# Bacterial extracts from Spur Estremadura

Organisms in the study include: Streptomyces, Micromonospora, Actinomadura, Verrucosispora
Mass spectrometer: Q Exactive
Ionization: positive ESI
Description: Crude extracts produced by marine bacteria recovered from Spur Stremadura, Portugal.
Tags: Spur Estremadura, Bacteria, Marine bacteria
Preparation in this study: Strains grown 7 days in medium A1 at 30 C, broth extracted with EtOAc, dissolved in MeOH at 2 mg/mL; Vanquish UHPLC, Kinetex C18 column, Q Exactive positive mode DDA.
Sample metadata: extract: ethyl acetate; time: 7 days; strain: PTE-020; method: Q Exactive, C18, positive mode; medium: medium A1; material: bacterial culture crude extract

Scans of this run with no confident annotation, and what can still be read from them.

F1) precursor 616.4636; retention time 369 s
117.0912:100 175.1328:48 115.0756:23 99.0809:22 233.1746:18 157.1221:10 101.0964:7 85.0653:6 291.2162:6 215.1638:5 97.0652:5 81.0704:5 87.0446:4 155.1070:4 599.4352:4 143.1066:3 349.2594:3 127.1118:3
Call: Tentatively PPG (10), CC(O)COC(C)COC(C)COC(C)COC(C)COC(C)COC(C)COC(C)COC(C)COC(C)CO or a related isomer (C30H62O11, [M+NH4]+). Likely class: Organooxygen compounds. Confidence 0.51.
Peak formulas, by exact mass: 81.0704: C6H9+; 85.0653: C5H9O+; 87.0446: C4H7O2+; 97.0652: C6H9O+; 99.0809: C6H11O+; 101.0964: C6H13O+; 115.0756: C6H11O2+; 117.0912: C6H13O2+; 157.1221: C9H17O2+; 175.1328: C9H19O3+; 215.1638: C12H23O3+; 233.1746: C12H25O4+; 291.2162: C15H31O5+

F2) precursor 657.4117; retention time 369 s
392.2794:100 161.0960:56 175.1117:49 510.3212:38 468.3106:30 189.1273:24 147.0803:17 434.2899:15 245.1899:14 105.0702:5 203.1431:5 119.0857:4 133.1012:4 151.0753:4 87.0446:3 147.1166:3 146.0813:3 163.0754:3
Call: Tentative composition C37H57N2O8+. Confidence 0.76.
Peak formulas, by exact mass: 105.0702: C8H9+; 119.0857: C9H11+; 147.0803: C10H11O+; 161.0960: C11H13O+; 175.1117: C12H15O+; 189.1273: C13H17O+; 203.1431: C14H19O+; 245.1899: C17H25O+; 392.2794: C23H38NO4+; 434.2899: C25H40NO5+; 468.3106: C29H42NO4+ (C8H15NO4 lost); 510.3212: C31H44NO5+ (C6H13NO3 lost)

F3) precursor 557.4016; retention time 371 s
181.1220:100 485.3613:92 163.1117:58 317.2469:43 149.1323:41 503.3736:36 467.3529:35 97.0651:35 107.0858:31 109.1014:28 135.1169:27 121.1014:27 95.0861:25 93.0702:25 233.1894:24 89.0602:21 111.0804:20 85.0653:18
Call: Fragments with one fitting formula: 149.1323 C11H17+, 135.1169 C10H15+, 121.1014 C9H13+, 109.1014 C8H13+, 107.0858 C8H11+, 97.0651 C6H9O+, 95.0861 C7H11+, 93.0702 C7H9+, 89.0602 C4H9O2+, 85.0653 C5H9O+. Candidate ion formulas, none certain: C31H57O8+, score 0.18.

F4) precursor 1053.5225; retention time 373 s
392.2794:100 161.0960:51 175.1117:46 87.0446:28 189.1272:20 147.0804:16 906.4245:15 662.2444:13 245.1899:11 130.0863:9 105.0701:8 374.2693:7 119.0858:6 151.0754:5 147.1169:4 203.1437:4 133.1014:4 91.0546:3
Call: Fragments with one fitting formula: 130.0863 C6H12NO2+, 119.0858 C9H11+, 105.0701 C8H9+, 87.0446 C4H7O2+.

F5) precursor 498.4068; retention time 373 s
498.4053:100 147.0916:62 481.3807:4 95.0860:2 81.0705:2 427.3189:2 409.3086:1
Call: Candidate ion formulas, none certain: C31H52N3O2+, score 0.71. If C31H52N3O2+: assigned ions: 481.3807 C31H49N2O2+, 147.0916 C9H11N2+.

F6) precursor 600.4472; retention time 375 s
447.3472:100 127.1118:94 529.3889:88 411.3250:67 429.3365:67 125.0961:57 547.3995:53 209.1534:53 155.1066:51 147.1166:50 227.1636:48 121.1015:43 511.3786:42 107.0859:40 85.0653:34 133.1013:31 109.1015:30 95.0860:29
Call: Fragments with one fitting formula: 147.1166 C11H15+, 133.1013 C10H13+, 127.1118 C8H15O+, 125.0961 C8H13O+, 121.1015 C9H13+, 109.1015 C8H13+, 107.0859 C8H11+, 95.0860 C7H11+, 85.0653 C5H9O+.

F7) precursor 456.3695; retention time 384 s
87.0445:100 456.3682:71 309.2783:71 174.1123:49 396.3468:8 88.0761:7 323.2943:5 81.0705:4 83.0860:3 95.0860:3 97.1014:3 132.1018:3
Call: C26H50NO5+; most likely C26H49NO5 as [M+H]+. No structure assigned. Confidence 0.83.
Structure candidates for C26H49NO5 [M+H]+, most likely first: CCCCCCCCC=CCCCCCCCC(=O)OCCN(CCO)CCOC(C)=O (in silico) (0.22); not listed (0.78)
Peak formulas, by exact mass: 87.0445: C4H7O2+; 88.0761: C4H10NO+; 174.1123: C8H16NO3+; 309.2783: C20H37O2+ (C6H13NO3 lost); 323.2943: C21H39O2+ (C5H11NO3 lost); 396.3468: C24H46NO3+ (C2H4O2 lost); 456.3682: C26H50NO5+ (precursor)

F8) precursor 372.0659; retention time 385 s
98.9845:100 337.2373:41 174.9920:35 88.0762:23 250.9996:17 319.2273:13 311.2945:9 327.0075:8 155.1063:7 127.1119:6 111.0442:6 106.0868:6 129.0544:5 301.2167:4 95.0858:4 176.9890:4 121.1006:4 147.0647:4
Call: Fragments with one fitting formula: 127.1119 C8H15O+, 111.0442 C6H7O2+, 106.0868 C4H12NO2+, 88.0762 C4H10NO+.

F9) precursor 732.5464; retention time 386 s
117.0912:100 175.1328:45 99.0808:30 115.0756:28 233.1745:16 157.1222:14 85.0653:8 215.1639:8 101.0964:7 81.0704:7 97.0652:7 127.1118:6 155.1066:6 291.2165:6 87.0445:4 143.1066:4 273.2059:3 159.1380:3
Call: Tentatively PPG (12), CC(O)COC(C)COC(C)COC(C)COC(C)COC(C)COC(C)COC(C)COC(C)COC(C)COC(C)COC(C)CO (C36H74O13, [M+NH4]+). Likely class: Organooxygen compounds. Confidence 0.53.
Structure candidates for C36H74O13 [M+NH4]+, most likely first: PPG (12), CC(O)COC(C)COC(C)COC(C)COC(C)COC(C)COC(C)COC(C)COC(C)COC(C)COC(C)COC(C)CO (0.53); not listed (0.47)
Peak formulas, by exact mass: 81.0704: C6H9+; 85.0653: C5H9O+; 87.0445: C4H7O2+; 97.0652: C6H9O+; 99.0808: C6H11O+; 101.0964: C6H13O+; 115.0756: C6H11O2+; 117.0912: C6H13O2+; 127.1118: C8H15O+; 155.1066: C9H15O2+; 157.1222: C9H17O2+; 175.1328: C9H19O3+; 215.1639: C12H23O3+; 233.1745: C12H25O4+; 291.2165: C15H31O5+

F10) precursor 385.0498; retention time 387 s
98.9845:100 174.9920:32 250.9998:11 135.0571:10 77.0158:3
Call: C12H25Cl3O5P+; most likely C12H24Cl3O5P as [M+H]+. No structure assigned.

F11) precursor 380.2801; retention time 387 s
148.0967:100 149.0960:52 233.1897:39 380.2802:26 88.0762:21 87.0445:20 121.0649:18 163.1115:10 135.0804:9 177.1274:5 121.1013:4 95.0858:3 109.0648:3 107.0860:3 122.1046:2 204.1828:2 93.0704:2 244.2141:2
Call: Tentative composition C22H38NO4+. Confidence 0.90.
Peak formulas, by exact mass: 87.0445: C4H7O2+; 88.0762: C4H10NO+; 121.0649: C8H9O+; 121.1013: C9H13+; 135.0804: C9H11O+; 148.0967: C6H14NO3+; 149.0960: C10H13O+; 163.1115: C11H15O+; 177.1274: C12H17O+; 233.1897: C16H25O+ (C6H13NO3 lost); 380.2802: C22H38NO4+ (precursor)

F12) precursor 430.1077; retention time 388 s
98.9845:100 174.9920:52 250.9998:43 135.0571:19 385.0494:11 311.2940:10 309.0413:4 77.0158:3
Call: Mass differences fit C2H7N to 385.0494. Candidate ion formulas, none certain: C12H26NNaO12P+, score 0.24.

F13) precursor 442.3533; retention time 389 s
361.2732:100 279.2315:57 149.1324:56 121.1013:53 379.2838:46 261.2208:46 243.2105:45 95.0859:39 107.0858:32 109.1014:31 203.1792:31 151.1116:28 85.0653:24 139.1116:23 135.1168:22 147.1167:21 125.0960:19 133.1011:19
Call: Tentative composition C25H48NO5+. Another ion of the same compound would help confirm this. Confidence 0.61.
Peak formulas, by exact mass: 85.0653: C5H9O+; 95.0859: C7H11+; 107.0858: C8H11+; 109.1014: C8H13+; 121.1013: C9H13+; 125.0960: C8H13O+; 133.1011: C10H13+; 135.1168: C10H15+; 139.1116: C9H15O+; 147.1167: C11H15+; 149.1324: C11H17+; 151.1116: C10H15O+; 203.1792: C15H23+; 243.2105: C18H27+ (C7H21NO5 lost); 279.2315: C18H31O2+ (C7H17NO3 lost); 361.2732: C23H37O3+ (C2H11NO2 lost); 379.2838: C23H39O4+ (C2H9NO lost)

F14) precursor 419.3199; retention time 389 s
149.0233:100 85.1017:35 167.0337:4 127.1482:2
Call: Fragments with one fitting formula: 85.1017 C6H13+. Candidate ion formulas, none certain: C23H47O4S+, score 0.19.

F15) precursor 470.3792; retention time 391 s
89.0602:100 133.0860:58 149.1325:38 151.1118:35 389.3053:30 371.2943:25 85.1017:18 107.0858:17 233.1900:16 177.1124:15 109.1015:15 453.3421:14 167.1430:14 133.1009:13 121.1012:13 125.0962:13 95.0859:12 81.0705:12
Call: Fragments with one fitting formula: 151.1118 C10H15O+, 149.1325 C11H17+, 133.1009 C10H13+, 133.0860 C6H13O3+, 125.0962 C8H13O+, 121.1012 C9H13+, 109.1015 C8H13+, 107.0858 C8H11+, 95.0859 C7H11+, 89.0602 C4H9O2+, 85.1017 C6H13+, 81.0705 C6H9+.

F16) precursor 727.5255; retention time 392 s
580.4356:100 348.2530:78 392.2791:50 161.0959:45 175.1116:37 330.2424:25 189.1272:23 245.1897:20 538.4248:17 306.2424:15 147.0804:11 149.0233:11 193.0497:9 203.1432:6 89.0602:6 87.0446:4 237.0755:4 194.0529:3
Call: Fragments with one fitting formula: 89.0602 C4H9O2+. Candidate ion formulas, none certain: C43H71N2O7+, score 0.15.

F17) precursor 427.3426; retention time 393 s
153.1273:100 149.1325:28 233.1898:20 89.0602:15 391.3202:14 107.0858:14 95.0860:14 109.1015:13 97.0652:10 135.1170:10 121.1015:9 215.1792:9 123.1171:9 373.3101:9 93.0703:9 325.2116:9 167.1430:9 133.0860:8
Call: Mass differences fit 2 H2O to 391.3202. Candidate ion formulas, none certain: C25H47O5+, score 0.80; C26H43N4O+, score 0.20. Top candidate: [M+H]+ of C25H46O5. If C25H47O5+: fragment formulas: 391.3202 C25H43O3+, 373.3101 C25H41O2+, 233.1898 C16H25O+, 215.1792 C16H23+, 167.1430 C11H19O+, 153.1273 C10H17O+, 149.1325 C11H17+, 135.1170 C10H15+, 123.1171 C9H15+, 121.1015 C9H13+, 109.1015 C8H13+, 107.0858 C8H11+, 97.0652 C6H9O+, 95.0860 C7H11+, 93.0703 C7H9+.

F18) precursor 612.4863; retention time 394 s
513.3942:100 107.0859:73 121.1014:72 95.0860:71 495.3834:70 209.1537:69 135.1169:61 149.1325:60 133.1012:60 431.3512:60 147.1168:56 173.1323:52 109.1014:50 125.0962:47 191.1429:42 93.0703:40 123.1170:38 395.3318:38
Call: Fragments with one fitting formula: 173.1323 C13H17+, 149.1325 C11H17+, 147.1168 C11H15+, 135.1169 C10H15+, 133.1012 C10H13+, 125.0962 C8H13O+, 123.1170 C9H15+, 121.1014 C9H13+, 109.1014 C8H13+, 107.0859 C8H11+, 95.0860 C7H11+, 93.0703 C7H9+.

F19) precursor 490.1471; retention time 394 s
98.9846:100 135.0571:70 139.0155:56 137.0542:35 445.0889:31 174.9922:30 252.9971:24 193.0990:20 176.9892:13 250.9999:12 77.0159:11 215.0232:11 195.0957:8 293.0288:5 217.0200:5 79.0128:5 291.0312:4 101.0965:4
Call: Mass differences fit C2H7N to 445.0889.

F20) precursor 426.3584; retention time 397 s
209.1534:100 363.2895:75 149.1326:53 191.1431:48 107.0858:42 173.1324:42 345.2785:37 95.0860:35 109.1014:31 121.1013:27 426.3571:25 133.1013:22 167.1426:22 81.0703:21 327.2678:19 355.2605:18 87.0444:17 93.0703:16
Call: Candidate ion formulas, none certain: C25H48NO4+, score 0.87. Top candidate: [M+H]+ of C25H47NO4. If C25H48NO4+: peaks explained: 363.2895 C23H39O3+, 345.2785 C23H37O2+, 327.2678 C23H35O+, 209.1534 C13H21O2+, 191.1431 C13H19O+, 173.1324 C13H17+, 167.1426 C11H19O+, 149.1326 C11H17+, 133.1013 C10H13+, 121.1013 C9H13+, 109.1014 C8H13+, 107.0858 C8H11+, 95.0860 C7H11+, 93.0703 C7H9+, 87.0444 C4H7O2+, 81.0703 C6H9+.

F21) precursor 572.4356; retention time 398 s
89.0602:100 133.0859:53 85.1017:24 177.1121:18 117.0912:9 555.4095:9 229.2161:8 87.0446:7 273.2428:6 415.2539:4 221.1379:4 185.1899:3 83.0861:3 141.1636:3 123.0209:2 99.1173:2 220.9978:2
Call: Tentatively CCCCCCCCCCOCCOCCOCCOCCOCCOCCOCCOCCOCCO or a related isomer (C28H58O10, [M+NH4]+). Confidence 0.52.
Structure candidates for C28H58O10 [M+NH4]+, most likely first: CCCCCCCCCCOCCOCCOCCOCCOCCOCCOCCOCCOCCO (0.52); CC(C)CCCCCCCOCCOCCOCCOCCOCCOCCOCCOCCOCCO (0.04); not listed (0.44)
Peak formulas, by exact mass: 85.1017: C6H13+; 87.0446: C4H7O2+; 89.0602: C4H9O2+; 117.0912: C6H13O2+; 133.0859: C6H13O3+; 177.1121: C8H17O4+; 229.2161: C14H29O2+; 273.2428: C16H33O3+; 415.2539: C18H39O10+ (C10H23N lost); 555.4095: C28H59O10+ (NH3 lost)

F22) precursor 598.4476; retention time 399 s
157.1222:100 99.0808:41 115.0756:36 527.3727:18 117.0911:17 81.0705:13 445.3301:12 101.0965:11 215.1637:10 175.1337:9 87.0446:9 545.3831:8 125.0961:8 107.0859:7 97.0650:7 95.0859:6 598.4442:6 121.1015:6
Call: C30H64NO10+; most likely C30H60O10 as [M+NH4]+. No structure assigned. Confidence 0.79.
Structure candidates for C30H60O10 [M+NH4]+, most likely first: C=CCOCC(C)OCC(C)OCC(C)OCC(C)OCC(C)OCC(C)OCC(C)OCC(C)OCC(C)O (in silico) (0.09); 1,5,9,13,17,21,25,29,33,37-decaoxacyclotetracontane, C1COCCCOCCCOCCCOCCCOCCCOCCCOCCCOCCCOCCCOC1 (0.05); C=CCOC(C)COC(C)COC(C)COC(C)COC(C)COC(C)COC(C)COC(C)COC(C)CO (in silico) (0.03); not listed (0.83)
Peak formulas, by exact mass: 81.0705: C6H9+; 87.0446: C4H7O2+; 95.0859: C7H11+; 97.0650: C6H9O+; 99.0808: C6H11O+; 101.0965: C6H13O+; 107.0859: C8H11+; 115.0756: C6H11O2+; 117.0911: C6H13O2+; 121.1015: C9H13+; 125.0961: C8H13O+; 157.1222: C9H17O2+; 175.1337: C9H19O3+; 215.1637: C12H23O3+

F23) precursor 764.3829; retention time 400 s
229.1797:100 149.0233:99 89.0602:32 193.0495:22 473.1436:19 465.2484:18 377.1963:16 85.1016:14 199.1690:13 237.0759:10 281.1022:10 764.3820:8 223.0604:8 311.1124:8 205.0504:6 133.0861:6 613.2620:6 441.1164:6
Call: Fragments with one fitting formula: 133.0861 C6H13O3+, 89.0602 C4H9O2+, 85.1016 C6H13+.

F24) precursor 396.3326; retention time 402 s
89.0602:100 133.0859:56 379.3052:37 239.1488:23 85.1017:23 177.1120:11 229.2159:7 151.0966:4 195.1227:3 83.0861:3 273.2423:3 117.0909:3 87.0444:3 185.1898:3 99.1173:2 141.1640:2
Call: Tentatively 2-[2-[2-[2-(2-decoxyethoxy)ethoxy]ethoxy]ethoxy]ethanol, CCCCCCCCCCOCCOCCOCCOCCOCCO or a related isomer (C20H42O6, [M+NH4]+). Confidence 0.51.
Structure candidates for C20H42O6 [M+NH4]+, most likely first: 2-[2-[2-[2-(2-decoxyethoxy)ethoxy]ethoxy]ethoxy]ethanol, CCCCCCCCCCOCCOCCOCCOCCOCCO (0.51); CCCCC(C)CCCCOCCOCCOCCOCCOCCO (0.06); CCCCCCC(C)CCOCCOCCOCCOCCOCCO (0.05); CC(C)CCCCCCCOCCOCCOCCOCCOCCO (0.04); CCCCCC(C)CCCOCCOCCOCCOCCOCCO (0.04); not listed (0.30)
Peak formulas, by exact mass: 85.1017: C6H13+; 89.0602: C4H9O2+; 133.0859: C6H13O3+; 177.1120: C8H17O4+; 239.1488: C10H23O6+ (C10H23N lost); 379.3052: C20H43O6+ (NH3 lost)

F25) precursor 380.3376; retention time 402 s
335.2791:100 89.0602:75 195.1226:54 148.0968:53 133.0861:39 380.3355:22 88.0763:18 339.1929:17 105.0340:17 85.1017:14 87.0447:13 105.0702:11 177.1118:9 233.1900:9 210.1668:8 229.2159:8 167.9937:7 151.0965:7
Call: Tentative composition C20H46NO5+. Likely class: Organooxygen compounds. A better scan would help confirm this. Confidence 0.88.
Peak formulas, by exact mass: 85.1017: C6H13+; 87.0447: C4H7O2+; 105.0702: C8H9+; 151.0965: C6H15O4+; 195.1226: C8H19O5+ (C12H27N lost); 335.2791: C18H39O5+ (C2H7N lost); 380.3355: C20H46NO5+ (precursor)
